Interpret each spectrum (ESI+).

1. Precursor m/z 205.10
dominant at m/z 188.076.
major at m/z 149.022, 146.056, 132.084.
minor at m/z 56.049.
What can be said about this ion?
Likely inorganic or metal-containing ion. This scan alone may not settle the call. The spectrum may be mixed. Retention time: 3.0 min.

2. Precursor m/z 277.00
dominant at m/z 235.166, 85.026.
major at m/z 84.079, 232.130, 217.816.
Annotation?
Likely inorganic or metal-containing ion. This scan alone may not settle the call. Retention time: 3.1 min.

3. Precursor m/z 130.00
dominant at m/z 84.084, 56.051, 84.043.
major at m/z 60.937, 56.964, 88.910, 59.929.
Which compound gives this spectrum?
Likely inorganic or metal-containing ion. This scan alone may not settle the call. Retention time: 3.1 min.

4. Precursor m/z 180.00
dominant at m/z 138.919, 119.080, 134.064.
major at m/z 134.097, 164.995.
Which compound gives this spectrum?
Likely inorganic or metal-containing ion. This scan alone may not settle the call. Retention time: 3.1 min.

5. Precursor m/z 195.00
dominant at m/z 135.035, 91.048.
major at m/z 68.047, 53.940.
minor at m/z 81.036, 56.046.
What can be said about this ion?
Likely inorganic or metal-containing ion. This scan alone may not settle the call. Retention time: 3.1 min.

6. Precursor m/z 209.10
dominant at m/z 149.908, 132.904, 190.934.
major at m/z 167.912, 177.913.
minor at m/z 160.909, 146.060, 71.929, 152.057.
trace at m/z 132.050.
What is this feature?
Likely inorganic or metal-containing ion. Retention time: 3.1 min.

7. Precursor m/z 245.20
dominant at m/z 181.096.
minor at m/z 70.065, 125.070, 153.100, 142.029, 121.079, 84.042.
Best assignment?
Likely inorganic or metal-containing ion. This scan alone may not settle the call. Retention time: 3.1 min.

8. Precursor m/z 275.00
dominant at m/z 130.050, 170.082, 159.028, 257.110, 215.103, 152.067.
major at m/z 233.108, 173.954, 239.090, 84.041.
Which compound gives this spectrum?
Likely inorganic or metal-containing ion. This scan alone may not settle the call. Retention time: 3.1 min.

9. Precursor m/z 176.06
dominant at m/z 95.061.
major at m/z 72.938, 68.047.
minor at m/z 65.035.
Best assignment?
Likely inorganic or metal-containing ion. This scan alone may not settle the call. Retention time: 3.1 min.

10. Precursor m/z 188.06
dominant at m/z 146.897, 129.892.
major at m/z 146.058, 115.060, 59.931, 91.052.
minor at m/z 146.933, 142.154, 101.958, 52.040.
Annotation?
Likely inorganic or metal-containing ion. This scan alone may not settle the call. Retention time: 3.1 min.

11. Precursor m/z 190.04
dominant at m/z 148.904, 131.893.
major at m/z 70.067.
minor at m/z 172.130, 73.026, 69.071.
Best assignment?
Likely inorganic or metal-containing ion. This scan alone may not settle the call. Retention time: 3.1 min.

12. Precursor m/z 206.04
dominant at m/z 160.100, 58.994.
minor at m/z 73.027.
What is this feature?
Likely siloxane background ion. This scan alone may not settle the call. Retention time: 3.1 min.

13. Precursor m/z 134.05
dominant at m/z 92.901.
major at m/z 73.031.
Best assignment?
Likely inorganic or metal-containing ion. This scan alone may not settle the call. Retention time: 3.1 min.

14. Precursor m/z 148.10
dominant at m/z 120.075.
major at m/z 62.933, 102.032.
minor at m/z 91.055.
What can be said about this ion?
Likely inorganic or metal-containing ion. This scan alone may not settle the call. Retention time: 3.1 min.

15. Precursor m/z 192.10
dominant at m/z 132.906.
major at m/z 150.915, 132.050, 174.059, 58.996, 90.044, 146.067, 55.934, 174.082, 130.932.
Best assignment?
Likely inorganic or metal-containing ion. This scan alone may not settle the call. Retention time: 3.1 min.

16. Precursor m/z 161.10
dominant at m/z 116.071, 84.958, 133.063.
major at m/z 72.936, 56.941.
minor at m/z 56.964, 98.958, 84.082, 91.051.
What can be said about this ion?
Likely inorganic or metal-containing ion. This scan alone may not settle the call. Retention time: 3.1 min.

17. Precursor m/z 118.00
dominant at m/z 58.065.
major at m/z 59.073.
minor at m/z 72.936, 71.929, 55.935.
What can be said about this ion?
Likely inorganic or metal-containing ion. This scan alone may not settle the call. Retention time: 3.1 min.

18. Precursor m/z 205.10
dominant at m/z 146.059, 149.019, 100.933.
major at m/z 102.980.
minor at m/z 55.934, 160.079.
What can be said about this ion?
Likely inorganic or metal-containing ion. This scan alone may not settle the call. Retention time: 3.1 min.

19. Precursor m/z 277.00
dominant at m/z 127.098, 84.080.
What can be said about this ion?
Likely inorganic or metal-containing ion. This scan alone may not settle the call. Retention time: 3.1 min.

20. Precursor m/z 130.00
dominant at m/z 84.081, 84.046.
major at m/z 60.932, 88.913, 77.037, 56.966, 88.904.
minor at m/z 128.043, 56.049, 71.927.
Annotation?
Likely inorganic or metal-containing ion. This scan alone may not settle the call. Retention time: 3.1 min.

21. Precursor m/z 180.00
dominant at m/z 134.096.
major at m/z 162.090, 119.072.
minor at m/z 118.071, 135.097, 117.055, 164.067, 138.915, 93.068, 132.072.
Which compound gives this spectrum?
Likely inorganic or metal-containing ion. This scan alone may not settle the call. Retention time: 3.1 min.

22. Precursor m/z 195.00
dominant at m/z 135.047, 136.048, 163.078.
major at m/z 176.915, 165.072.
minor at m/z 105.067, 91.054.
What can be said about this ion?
Likely inorganic or metal-containing ion. This scan alone may not settle the call. Retention time: 3.1 min.

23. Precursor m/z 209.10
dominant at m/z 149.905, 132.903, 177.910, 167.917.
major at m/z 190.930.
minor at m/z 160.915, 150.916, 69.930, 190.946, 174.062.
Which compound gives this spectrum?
Likely inorganic or metal-containing ion. Retention time: 3.1 min.

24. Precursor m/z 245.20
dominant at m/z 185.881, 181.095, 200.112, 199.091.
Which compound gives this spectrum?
Likely inorganic or metal-containing ion. This scan alone may not settle the call. Retention time: 3.1 min.

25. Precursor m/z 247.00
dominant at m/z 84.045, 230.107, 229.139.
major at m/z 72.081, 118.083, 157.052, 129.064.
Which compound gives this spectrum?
Likely inorganic or metal-containing ion. This scan alone may not settle the call. Retention time: 3.1 min.

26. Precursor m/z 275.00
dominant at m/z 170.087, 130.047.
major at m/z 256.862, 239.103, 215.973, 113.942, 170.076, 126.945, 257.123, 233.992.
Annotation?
Likely inorganic or metal-containing ion. This scan alone may not settle the call. Retention time: 3.1 min.

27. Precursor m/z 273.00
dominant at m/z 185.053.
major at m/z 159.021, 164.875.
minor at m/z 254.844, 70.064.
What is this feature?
Unknown. Retention time: 3.1 min.

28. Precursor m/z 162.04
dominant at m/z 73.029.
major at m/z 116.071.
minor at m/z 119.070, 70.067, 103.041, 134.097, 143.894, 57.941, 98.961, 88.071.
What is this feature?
Fragments with one fitting formula: 73.029 C3H5O2+. Retention time: 3.1 min.

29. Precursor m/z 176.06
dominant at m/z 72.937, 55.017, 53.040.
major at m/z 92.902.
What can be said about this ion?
Likely inorganic or metal-containing ion. This scan alone may not settle the call. Retention time: 3.1 min.

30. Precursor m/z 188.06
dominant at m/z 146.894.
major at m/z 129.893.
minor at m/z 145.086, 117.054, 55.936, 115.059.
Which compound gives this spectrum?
Likely inorganic or metal-containing ion. This scan alone may not settle the call. Retention time: 3.1 min.

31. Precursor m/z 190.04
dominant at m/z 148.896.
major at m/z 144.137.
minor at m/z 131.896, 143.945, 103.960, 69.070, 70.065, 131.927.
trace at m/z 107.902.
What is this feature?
Likely inorganic or metal-containing ion. This scan alone may not settle the call. Retention time: 3.1 min.

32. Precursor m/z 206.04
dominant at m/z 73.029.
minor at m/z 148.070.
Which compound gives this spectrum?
Likely siloxane background ion. This scan alone may not settle the call. Retention time: 3.1 min.

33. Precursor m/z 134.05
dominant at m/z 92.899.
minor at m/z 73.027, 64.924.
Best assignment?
Likely inorganic or metal-containing ion. This scan alone may not settle the call. Retention time: 3.1 min.

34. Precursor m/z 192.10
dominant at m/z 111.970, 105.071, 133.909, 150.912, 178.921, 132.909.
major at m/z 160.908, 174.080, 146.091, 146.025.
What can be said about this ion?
Likely inorganic or metal-containing ion. This scan alone may not settle the call. Retention time: 3.1 min.

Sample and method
Organism: Mus musculus
Acquired on: ABI Sciex 5600 TripleTOF
Preparation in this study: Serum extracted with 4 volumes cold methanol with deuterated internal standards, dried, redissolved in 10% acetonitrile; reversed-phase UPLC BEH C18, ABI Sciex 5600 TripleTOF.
This injection: material: serum; treatment: none (chow diet); genotype: Ahr heterozygous (Ahr+/-); chromatography: Reversed phase; ACQUITY UPLC BEH C18 (100 x 2.1mm,1.7um)
Study: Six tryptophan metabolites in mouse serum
